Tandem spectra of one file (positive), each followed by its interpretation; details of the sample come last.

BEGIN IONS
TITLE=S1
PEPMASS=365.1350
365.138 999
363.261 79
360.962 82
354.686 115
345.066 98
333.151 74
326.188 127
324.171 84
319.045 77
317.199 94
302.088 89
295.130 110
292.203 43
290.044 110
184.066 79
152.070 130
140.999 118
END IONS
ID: The ion is C20H22NaO5+. This ion alone may not settle the call. Eluted at 2.6 min.

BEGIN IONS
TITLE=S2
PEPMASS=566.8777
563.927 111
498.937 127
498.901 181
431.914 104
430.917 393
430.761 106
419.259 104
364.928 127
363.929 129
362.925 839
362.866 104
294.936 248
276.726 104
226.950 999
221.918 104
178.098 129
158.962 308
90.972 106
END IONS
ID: Reads as inorganic or metal-containing ion. Eluted at 9.9 min.

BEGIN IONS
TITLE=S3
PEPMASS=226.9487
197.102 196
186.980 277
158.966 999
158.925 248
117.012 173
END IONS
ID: Reads as inorganic or metal-containing ion. Eluted at 9.9 min.

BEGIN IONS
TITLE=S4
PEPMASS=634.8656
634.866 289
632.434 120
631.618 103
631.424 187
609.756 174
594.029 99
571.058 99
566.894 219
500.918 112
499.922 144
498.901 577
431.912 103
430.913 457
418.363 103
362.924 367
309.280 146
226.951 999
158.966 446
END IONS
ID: Reads as inorganic or metal-containing ion. Eluted at 9.9 min.

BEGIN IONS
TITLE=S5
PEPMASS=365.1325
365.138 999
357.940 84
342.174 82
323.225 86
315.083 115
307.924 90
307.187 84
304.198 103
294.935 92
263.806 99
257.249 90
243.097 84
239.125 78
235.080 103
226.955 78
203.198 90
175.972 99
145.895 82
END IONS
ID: Tentative composition C20H22NaO5+. This ion alone may not settle the call. Eluted at 1.7 min.

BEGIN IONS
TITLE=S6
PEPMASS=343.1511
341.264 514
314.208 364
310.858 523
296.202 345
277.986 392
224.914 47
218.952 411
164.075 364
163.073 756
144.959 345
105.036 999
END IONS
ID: Tentative composition C20H23O5+. Some main peaks are unassigned, so the spectrum may be mixed. Eluted at 2.3 min.

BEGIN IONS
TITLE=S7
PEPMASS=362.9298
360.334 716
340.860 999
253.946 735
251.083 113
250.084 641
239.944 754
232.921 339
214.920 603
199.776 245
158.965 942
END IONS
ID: Reads as inorganic or metal-containing ion. Eluted at 10.1 min.

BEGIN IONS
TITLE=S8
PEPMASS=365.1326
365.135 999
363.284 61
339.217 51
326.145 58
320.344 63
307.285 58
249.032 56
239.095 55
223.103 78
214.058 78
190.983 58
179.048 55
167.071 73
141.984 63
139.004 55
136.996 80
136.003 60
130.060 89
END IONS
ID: Tentative composition C20H22NaO5+. This ion alone may not settle the call. Eluted at 2.4 min.

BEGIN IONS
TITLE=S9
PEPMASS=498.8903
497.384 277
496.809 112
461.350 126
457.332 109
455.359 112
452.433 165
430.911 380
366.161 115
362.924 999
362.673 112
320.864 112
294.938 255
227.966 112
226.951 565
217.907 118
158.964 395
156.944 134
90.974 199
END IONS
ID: Reads as inorganic or metal-containing ion. Eluted at 9.4 min.

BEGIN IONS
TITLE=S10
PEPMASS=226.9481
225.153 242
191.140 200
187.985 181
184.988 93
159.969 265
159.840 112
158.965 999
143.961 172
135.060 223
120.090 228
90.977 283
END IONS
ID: Reads as inorganic or metal-containing ion. Eluted at 9.8 min.

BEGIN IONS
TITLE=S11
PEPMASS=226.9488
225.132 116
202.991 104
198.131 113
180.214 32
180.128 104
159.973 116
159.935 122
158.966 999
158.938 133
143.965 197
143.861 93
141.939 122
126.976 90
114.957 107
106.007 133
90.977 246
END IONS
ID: Reads as inorganic or metal-containing ion. Eluted at 9.8 min.

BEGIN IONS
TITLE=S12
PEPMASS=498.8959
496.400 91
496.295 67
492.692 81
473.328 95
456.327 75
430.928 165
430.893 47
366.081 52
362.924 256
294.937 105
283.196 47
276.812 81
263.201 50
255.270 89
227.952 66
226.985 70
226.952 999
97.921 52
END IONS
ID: Reads as inorganic or metal-containing ion. Eluted at 9.9 min.

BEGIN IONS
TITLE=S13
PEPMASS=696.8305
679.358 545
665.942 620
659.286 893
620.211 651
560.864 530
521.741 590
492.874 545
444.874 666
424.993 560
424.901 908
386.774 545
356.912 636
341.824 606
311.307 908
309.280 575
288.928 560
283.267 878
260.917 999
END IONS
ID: Reads as inorganic or metal-containing ion. Eluted at 10.0 min.

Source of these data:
Organism or sample type: Homo sapiens
Instrument: maXis
This injection: clinical group: healthy; material: skin swab; extract: ethanol-water (1:1); method: electrospray ionization (positive), C18 reverse phase, maXis Impact
Study: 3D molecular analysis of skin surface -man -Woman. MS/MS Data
